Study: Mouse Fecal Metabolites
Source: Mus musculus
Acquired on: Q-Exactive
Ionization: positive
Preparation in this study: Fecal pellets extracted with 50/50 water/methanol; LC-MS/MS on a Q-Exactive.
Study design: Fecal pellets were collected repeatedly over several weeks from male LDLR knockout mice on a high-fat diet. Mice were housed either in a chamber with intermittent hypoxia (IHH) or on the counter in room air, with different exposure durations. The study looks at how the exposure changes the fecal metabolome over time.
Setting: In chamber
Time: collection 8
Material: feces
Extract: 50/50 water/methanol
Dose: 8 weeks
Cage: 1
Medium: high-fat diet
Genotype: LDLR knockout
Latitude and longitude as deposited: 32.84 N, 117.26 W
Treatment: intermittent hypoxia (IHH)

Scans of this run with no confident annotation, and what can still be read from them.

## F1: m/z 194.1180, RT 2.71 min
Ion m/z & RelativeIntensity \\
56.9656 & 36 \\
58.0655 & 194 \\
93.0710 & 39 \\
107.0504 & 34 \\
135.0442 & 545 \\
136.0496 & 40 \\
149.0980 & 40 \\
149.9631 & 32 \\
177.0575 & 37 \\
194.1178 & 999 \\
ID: Losses from the precursor: C3H9N to 135.0442. C11H16NO2+; most likely C11H15NO2 as [M+H]+. No structure assigned. (p = 0.82)

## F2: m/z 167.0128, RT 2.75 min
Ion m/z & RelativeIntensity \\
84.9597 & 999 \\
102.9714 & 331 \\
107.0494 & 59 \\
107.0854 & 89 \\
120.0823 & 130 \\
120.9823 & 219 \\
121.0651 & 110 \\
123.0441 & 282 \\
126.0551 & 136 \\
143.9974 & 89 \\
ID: Likely calcium adduct ion: CaC5H7N2O2+. This scan alone may not settle the call. (p = 0.87)

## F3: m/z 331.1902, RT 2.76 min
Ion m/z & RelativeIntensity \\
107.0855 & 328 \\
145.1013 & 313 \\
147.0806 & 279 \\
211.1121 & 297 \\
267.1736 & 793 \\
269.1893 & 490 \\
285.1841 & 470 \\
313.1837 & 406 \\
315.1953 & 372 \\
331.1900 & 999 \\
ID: Losses from the precursor: CH2O2 to 285.1841, CH2O2 + H2O to 267.1736. Small ions: 145.1013 C11H13+, 107.0855 C8H11+.

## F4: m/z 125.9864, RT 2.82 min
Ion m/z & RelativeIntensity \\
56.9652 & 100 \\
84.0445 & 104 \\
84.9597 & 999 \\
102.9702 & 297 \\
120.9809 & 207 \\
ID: Likely calcium adduct ion: CaC3H4NO2+. (p = 0.65)

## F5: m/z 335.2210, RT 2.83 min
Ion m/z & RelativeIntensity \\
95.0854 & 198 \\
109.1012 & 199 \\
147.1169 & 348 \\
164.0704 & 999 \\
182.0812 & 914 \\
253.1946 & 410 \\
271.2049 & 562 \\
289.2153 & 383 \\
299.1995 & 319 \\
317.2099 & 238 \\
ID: Losses from the precursor: H2O to 317.2099, 2 H2O to 299.1995, CH2O2 to 289.2153, CH2O2 + H2O to 271.2049. Ion formula C20H31O4+; adduct and structure open. This scan alone may not settle the call. (p = 0.95).
Candidates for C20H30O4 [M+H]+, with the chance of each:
C=CC1(C)CC(O)C2(CCC3C(C)(C(=O)O)CCCC3(C)C2=O)C1 (11%)
none of these (89%)

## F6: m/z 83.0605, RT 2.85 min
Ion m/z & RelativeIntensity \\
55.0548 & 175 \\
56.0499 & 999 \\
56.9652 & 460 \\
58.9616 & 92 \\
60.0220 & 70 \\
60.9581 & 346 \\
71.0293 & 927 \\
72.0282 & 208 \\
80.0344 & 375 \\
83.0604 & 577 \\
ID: Losses from the precursor: HCN to 56.0499. Ion formula C4H7N2+; adduct and structure open. This scan alone may not settle the call. Some main peaks are unassigned, so the spectrum may be mixed.

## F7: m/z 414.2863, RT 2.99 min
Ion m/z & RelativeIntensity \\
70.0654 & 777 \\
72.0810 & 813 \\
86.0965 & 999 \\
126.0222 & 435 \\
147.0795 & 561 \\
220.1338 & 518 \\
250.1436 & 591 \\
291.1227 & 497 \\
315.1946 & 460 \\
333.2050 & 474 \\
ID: Small ions: 86.0965 C5H12N+, 72.0810 C4H10N+, 70.0654 C4H8N+. Often a marker: 86.0965 (leucine or isoleucine immonium), 70.0654 (proline immonium); isomers are possible.

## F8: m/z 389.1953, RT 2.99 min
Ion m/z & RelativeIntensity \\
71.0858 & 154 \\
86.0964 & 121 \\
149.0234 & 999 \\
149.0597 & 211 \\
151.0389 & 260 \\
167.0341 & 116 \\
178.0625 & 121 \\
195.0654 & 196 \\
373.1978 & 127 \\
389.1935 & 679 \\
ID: Small ions: 86.0964 C5H12N+, 71.0858 C5H11+.

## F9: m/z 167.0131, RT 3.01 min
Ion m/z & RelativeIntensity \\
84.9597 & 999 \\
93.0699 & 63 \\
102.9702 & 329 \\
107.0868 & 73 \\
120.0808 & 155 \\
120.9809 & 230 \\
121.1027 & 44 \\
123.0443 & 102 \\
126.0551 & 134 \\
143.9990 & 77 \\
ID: Likely calcium adduct ion: CaC5H7N2O2+. This scan alone may not settle the call. (p = 0.82)

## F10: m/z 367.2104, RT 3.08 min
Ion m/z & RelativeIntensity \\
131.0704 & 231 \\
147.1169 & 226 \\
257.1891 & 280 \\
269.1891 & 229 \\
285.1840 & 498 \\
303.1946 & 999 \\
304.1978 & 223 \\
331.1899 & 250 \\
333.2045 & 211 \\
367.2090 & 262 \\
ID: Losses from the precursor: 2 H2O to 331.1899, CH2O2 + H2O to 303.1946. C20H31O6+; most likely C20H30O6 as [M+H]+. No structure assigned. (p = 0.82).
Candidates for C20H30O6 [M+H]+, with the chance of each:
CC1(C(=O)O)CCCC2(C)C1CCC13CC(CCC12O)C(O)(CO)C3=O (9%)
CC(C)(OO)C1=CC23CCC4C(C)(C(=O)O)CCCC4(C)C2CC1OO3 (4%)
none of these (87%)

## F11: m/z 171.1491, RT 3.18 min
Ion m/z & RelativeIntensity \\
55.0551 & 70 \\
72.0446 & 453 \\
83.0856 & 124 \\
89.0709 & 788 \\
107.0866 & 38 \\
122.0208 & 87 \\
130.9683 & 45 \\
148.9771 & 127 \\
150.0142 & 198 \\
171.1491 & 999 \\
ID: Tentatively 3-Cyclohexyl-1,1-dimethylurea, CN(C)C(=O)NC1CCCCC1 (C9H18N2O, [M+H]+). Class: Organic carbonic acids and derivatives. (p = 0.63).
Candidates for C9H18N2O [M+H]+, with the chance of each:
3-Cyclohexyl-1,1-dimethylurea, CN(C)C(=O)NC1CCCCC1 (63%)
none of these (37%)

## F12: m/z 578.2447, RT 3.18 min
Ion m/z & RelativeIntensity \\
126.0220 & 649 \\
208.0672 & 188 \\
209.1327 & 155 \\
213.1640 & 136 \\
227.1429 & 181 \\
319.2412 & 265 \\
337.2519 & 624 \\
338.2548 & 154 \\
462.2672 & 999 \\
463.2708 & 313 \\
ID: Tentatively 3-Sulfocholyltaurine, CC(CCC(=O)NCCS(=O)(=O)O)C1CCC2C3C(O)CC4CC(OS(=O)(=O)O)CCC4(C)C3CC(O)C12C or a related isomer (C26H45NO10S2, [M+H-H2O]+). (p = 0.52).
Candidates, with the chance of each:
3-Sulfocholyltaurine, CC(CCC(=O)NCCS(=O)(=O)O)C1CCC2C3C(O)CC4CC(OS(=O)(=O)O)CCC4(C)C3CC(O)C12C as [M+H-H2O]+ (20%)
CC(CCC(=O)NCCS(=O)(=O)O)C1CCC2C3C(OS(=O)(=O)O)CC4CC(O)CCC4(C)C3CC(O)C12C as [M+H-H2O]+ (7%)
CC(CCC(=O)NCCS(=O)(=O)O)C1CCC2C3C(O)C=C4CC(OS(=O)(=O)O)CCC4(C)C3CCC12C as [M+H]+ (6%)
none of these (67%)

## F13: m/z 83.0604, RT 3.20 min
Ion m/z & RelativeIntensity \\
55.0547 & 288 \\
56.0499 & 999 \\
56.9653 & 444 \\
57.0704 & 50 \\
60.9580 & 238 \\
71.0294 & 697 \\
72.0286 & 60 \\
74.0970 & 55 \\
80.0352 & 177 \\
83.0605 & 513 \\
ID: Losses from the precursor: HCN to 56.0499. Ion formula C4H7N2+; adduct and structure open. This scan alone may not settle the call.

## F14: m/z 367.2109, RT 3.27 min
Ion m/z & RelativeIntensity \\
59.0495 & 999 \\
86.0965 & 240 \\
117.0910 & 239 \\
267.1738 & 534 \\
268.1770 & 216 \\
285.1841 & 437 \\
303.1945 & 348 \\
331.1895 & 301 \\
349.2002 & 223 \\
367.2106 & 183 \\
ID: Losses from the precursor: H2O to 349.2002, 2 H2O to 331.1895, CH2O2 + H2O to 303.1945. Small ions: 86.0965 C5H12N+, 59.0495 C3H7O+. Often a marker: 86.0965 (leucine or isoleucine immonium); isomers are possible.

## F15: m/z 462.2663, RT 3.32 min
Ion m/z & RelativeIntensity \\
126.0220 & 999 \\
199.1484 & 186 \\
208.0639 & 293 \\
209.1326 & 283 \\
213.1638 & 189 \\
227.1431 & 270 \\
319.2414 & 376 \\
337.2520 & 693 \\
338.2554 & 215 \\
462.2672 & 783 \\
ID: Tentative composition C26H40NO4S+. (p = 0.64)

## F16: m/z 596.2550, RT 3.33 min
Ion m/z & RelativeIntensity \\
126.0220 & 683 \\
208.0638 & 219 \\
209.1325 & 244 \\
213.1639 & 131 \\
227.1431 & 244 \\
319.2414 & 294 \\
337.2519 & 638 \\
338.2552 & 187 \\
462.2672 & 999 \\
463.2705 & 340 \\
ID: Tentatively 3-Sulfocholyltaurine, CC(CCC(=O)NCCS(=O)(=O)O)C1CCC2C3C(O)CC4CC(OS(=O)(=O)O)CCC4(C)C3CC(O)C12C or a related isomer (C26H45NO10S2, [M+H]+). (p = 0.52).
Candidates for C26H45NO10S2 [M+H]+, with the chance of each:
3-Sulfocholyltaurine, CC(CCC(=O)NCCS(=O)(=O)O)C1CCC2C3C(O)CC4CC(OS(=O)(=O)O)CCC4(C)C3CC(O)C12C (40%)
CC(CCC(=O)NCCS(=O)(=O)O)C1CCC2C3C(OS(=O)(=O)O)CC4CC(O)CCC4(C)C3CC(O)C12C (13%)
CC(CCC(=O)NCCS(=O)(=O)O)C1CCC2C3C(OS(=O)(=O)O)C(O)C4CC(O)CCC4(C)C3CCC12C (6%)
none of these (41%)

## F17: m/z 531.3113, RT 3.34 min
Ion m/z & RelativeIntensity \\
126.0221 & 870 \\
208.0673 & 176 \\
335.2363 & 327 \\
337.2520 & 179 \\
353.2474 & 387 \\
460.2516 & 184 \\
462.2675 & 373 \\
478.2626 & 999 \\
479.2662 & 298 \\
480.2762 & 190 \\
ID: Tentative composition C26H47N2O7S+. (p = 0.67).
Candidates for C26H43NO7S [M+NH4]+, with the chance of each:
CC(CCC(=O)NCCS(=O)(=O)O)C1CCC2C3C(=O)C(O)C4CC(O)CCC4(C)C3CCC12C (in silico) (14%)
none of these (86%)

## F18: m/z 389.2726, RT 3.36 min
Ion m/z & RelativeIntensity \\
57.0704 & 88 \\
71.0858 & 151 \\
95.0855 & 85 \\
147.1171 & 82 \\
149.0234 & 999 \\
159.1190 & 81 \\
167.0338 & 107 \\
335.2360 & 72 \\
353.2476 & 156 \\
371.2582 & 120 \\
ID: Small ions: 147.1171 C11H15+, 95.0855 C7H11+, 71.0858 C5H11+, 57.0704 C4H9+.

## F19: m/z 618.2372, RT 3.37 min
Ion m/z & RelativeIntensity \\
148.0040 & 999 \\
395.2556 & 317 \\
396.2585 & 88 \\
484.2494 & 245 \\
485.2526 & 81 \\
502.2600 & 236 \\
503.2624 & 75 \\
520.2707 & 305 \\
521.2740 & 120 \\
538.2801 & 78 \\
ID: Tentatively 3-Sulfocholyltaurine, CC(CCC(=O)NCCS(=O)(=O)O)C1CCC2C3C(O)CC4CC(OS(=O)(=O)O)CCC4(C)C3CC(O)C12C or a related isomer (C26H45NO10S2, [M+Na]+). (p = 0.52).
Candidates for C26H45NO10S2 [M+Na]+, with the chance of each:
3-Sulfocholyltaurine, CC(CCC(=O)NCCS(=O)(=O)O)C1CCC2C3C(O)CC4CC(OS(=O)(=O)O)CCC4(C)C3CC(O)C12C (14%)
CC(CCC(=O)NCCS(=O)(=O)O)C1CCC2C3C(OS(=O)(=O)O)CC4CC(O)CCC4(C)C3CC(O)C12C (9%)
CC(CCC(=O)NCCS(=O)(=O)O)C1CCC2C3C(OS(=O)(=O)O)C(O)C4CC(O)CCC4(C)C3CCC12C (7%)
none of these (70%)

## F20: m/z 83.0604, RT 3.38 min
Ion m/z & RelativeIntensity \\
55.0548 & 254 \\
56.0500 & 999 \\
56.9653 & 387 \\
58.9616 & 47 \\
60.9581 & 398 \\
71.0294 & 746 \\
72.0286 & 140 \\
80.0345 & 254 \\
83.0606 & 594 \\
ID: Losses from the precursor: HCN to 56.0500. Ion formula C4H7N2+; adduct and structure open. This scan alone may not settle the call. Some main peaks are unassigned, so the spectrum may be mixed.

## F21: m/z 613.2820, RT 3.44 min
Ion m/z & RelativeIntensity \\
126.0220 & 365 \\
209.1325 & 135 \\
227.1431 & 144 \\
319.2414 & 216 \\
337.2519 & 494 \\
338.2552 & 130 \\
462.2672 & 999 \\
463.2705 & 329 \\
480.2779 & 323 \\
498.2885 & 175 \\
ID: Tentatively 3-Sulfocholyltaurine, CC(CCC(=O)NCCS(=O)(=O)O)C1CCC2C3C(O)CC4CC(OS(=O)(=O)O)CCC4(C)C3CC(O)C12C or a related isomer (C26H45NO10S2, [M+NH4]+). (p = 0.52).
Candidates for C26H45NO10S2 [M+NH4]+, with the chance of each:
3-Sulfocholyltaurine, CC(CCC(=O)NCCS(=O)(=O)O)C1CCC2C3C(O)CC4CC(OS(=O)(=O)O)CCC4(C)C3CC(O)C12C (28%)
CC(CCC(=O)NCCS(=O)(=O)O)C1CCC2C3C(OS(=O)(=O)O)CC4CC(O)CCC4(C)C3CC(O)C12C (14%)
CC(CCC(=O)NCCS(=O)(=O)O)C1CCC2C3C(O)CC4CC(O)CCC4(C)C3CC(OS(=O)(=O)O)C12C (in silico) (3%)
none of these (55%)

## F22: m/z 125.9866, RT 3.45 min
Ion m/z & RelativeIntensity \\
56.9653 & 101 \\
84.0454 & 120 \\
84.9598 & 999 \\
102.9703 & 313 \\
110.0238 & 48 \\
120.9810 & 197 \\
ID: Likely calcium adduct ion: CaC3H4NO2+. (p = 0.65)

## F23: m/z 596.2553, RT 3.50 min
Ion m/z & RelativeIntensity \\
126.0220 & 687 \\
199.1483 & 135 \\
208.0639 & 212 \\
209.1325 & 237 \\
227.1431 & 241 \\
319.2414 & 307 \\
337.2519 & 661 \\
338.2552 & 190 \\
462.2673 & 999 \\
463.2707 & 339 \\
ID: Tentatively 3-Sulfocholyltaurine, CC(CCC(=O)NCCS(=O)(=O)O)C1CCC2C3C(O)CC4CC(OS(=O)(=O)O)CCC4(C)C3CC(O)C12C or a related isomer (C26H45NO10S2, [M+H]+). (p = 0.52).
Candidates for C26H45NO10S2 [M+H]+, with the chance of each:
3-Sulfocholyltaurine, CC(CCC(=O)NCCS(=O)(=O)O)C1CCC2C3C(O)CC4CC(OS(=O)(=O)O)CCC4(C)C3CC(O)C12C (40%)
CC(CCC(=O)NCCS(=O)(=O)O)C1CCC2C3C(OS(=O)(=O)O)CC4CC(O)CCC4(C)C3CC(O)C12C (13%)
CC(CCC(=O)NCCS(=O)(=O)O)C1CCC2C3C(OS(=O)(=O)O)C(O)C4CC(O)CCC4(C)C3CCC12C (6%)
none of these (41%)

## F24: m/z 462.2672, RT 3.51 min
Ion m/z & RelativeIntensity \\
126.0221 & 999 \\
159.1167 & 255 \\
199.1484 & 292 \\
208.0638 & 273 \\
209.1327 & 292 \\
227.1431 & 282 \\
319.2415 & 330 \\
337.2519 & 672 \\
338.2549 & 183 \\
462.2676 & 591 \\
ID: Tentative composition C26H40NO4S+. (p = 0.64)

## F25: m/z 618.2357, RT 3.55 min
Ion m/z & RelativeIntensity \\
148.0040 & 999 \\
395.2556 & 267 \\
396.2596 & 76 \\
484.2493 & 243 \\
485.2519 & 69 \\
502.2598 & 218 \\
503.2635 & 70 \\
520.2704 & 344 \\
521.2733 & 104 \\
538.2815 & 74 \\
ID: Tentatively 3-Sulfocholyltaurine, CC(CCC(=O)NCCS(=O)(=O)O)C1CCC2C3C(O)CC4CC(OS(=O)(=O)O)CCC4(C)C3CC(O)C12C or a related isomer (C26H45NO10S2, [M+Na]+). (p = 0.52).
Candidates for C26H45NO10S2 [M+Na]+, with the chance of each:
3-Sulfocholyltaurine, CC(CCC(=O)NCCS(=O)(=O)O)C1CCC2C3C(O)CC4CC(OS(=O)(=O)O)CCC4(C)C3CC(O)C12C (14%)
CC(CCC(=O)NCCS(=O)(=O)O)C1CCC2C3C(OS(=O)(=O)O)CC4CC(O)CCC4(C)C3CC(O)C12C (9%)
CC(CCC(=O)NCCS(=O)(=O)O)C1CCC2C3C(OS(=O)(=O)O)C(O)C4CC(O)CCC4(C)C3CCC12C (7%)
none of these (70%)

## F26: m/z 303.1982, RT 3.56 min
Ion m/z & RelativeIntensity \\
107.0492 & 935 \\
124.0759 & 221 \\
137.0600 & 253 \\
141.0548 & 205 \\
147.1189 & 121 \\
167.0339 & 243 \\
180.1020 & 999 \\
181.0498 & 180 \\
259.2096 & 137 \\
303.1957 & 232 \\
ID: Losses from the precursor: CO2 to 259.2096. Tentative composition C19H27O3+.

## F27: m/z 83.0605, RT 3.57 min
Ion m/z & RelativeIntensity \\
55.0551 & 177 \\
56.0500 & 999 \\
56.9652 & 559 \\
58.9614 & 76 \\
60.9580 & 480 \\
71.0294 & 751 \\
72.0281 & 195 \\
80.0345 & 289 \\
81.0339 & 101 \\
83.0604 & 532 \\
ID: Losses from the precursor: HCN to 56.0500. Ion formula C4H7N2+; adduct and structure open. This scan alone may not settle the call. Some main peaks are unassigned, so the spectrum may be mixed.

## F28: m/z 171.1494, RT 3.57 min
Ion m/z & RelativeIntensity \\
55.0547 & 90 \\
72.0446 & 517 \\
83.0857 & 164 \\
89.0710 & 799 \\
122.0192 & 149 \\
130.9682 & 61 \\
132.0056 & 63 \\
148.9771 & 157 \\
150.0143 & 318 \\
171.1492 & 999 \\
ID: Tentatively 3-Cyclohexyl-1,1-dimethylurea, CN(C)C(=O)NC1CCCCC1 (C9H18N2O, [M+H]+). (p = 0.63).
Candidates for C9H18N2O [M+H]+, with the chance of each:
3-Cyclohexyl-1,1-dimethylurea, CN(C)C(=O)NC1CCCCC1 (63%)
none of these (37%)

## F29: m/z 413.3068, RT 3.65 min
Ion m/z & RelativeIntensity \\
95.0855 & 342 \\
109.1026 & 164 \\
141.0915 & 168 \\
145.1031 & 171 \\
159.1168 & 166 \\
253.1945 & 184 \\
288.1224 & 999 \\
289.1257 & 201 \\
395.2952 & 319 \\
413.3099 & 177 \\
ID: Losses from the precursor: H2O to 395.2952. Ion formula C27H41O3+; adduct and structure open. (p = 1.00)

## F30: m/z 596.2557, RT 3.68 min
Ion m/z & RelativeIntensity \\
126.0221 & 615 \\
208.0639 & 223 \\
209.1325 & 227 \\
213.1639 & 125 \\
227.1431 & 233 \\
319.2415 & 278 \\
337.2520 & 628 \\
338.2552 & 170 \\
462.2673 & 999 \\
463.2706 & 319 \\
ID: Tentatively 3-Sulfocholyltaurine, CC(CCC(=O)NCCS(=O)(=O)O)C1CCC2C3C(O)CC4CC(OS(=O)(=O)O)CCC4(C)C3CC(O)C12C or a related isomer (C26H45NO10S2, [M+H]+). (p = 0.52).
Candidates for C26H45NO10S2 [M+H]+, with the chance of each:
3-Sulfocholyltaurine, CC(CCC(=O)NCCS(=O)(=O)O)C1CCC2C3C(O)CC4CC(OS(=O)(=O)O)CCC4(C)C3CC(O)C12C (40%)
CC(CCC(=O)NCCS(=O)(=O)O)C1CCC2C3C(OS(=O)(=O)O)CC4CC(O)CCC4(C)C3CC(O)C12C (13%)
CC(CCC(=O)NCCS(=O)(=O)O)C1CCC2C3C(OS(=O)(=O)O)C(O)C4CC(O)CCC4(C)C3CCC12C (6%)
none of these (41%)

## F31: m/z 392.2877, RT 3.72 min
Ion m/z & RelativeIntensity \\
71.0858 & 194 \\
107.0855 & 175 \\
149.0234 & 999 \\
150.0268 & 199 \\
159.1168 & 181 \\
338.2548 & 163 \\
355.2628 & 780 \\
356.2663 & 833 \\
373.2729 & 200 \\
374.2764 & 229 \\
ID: Losses from the precursor: H2O to 374.2764, 2 H2O to 356.2663, 3 H2O to 338.2548. Ion formula C24H39O4+; adduct and structure open. What was isolated is the M+1 isotope of that ion. (p = 0.97)

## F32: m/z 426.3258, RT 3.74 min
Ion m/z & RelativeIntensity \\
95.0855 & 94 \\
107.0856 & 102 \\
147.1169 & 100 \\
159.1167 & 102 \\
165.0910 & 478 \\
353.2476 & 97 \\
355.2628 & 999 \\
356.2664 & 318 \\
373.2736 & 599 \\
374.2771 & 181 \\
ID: Small ions: 159.1167 C12H15+, 147.1169 C11H15+, 107.0856 C8H11+, 95.0855 C7H11+.

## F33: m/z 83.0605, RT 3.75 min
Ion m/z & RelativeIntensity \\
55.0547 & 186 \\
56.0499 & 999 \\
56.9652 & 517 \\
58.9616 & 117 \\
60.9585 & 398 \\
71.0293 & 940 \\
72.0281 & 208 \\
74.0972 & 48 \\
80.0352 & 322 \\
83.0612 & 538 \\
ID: Losses from the precursor: HCN to 56.0499. Ion formula C4H7N2+; adduct and structure open. This scan alone may not settle the call. Some main peaks are unassigned, so the spectrum may be mixed.

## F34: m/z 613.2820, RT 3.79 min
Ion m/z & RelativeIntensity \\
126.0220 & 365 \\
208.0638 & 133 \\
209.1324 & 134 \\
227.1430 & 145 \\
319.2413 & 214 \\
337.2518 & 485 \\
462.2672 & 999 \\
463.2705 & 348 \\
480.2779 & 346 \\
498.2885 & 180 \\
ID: Tentatively 3-Sulfocholyltaurine, CC(CCC(=O)NCCS(=O)(=O)O)C1CCC2C3C(O)CC4CC(OS(=O)(=O)O)CCC4(C)C3CC(O)C12C or a related isomer (C26H45NO10S2, [M+NH4]+). Class: Steroids and steroid derivatives. (p = 0.52).
Candidates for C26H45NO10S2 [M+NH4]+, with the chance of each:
3-Sulfocholyltaurine, CC(CCC(=O)NCCS(=O)(=O)O)C1CCC2C3C(O)CC4CC(OS(=O)(=O)O)CCC4(C)C3CC(O)C12C (28%)
CC(CCC(=O)NCCS(=O)(=O)O)C1CCC2C3C(OS(=O)(=O)O)CC4CC(O)CCC4(C)C3CC(O)C12C (14%)
CC(CCC(=O)NCCS(=O)(=O)O)C1CCC2C3C(O)CC4CC(O)CCC4(C)C3CC(OS(=O)(=O)O)C12C (in silico) (3%)
none of these (55%)
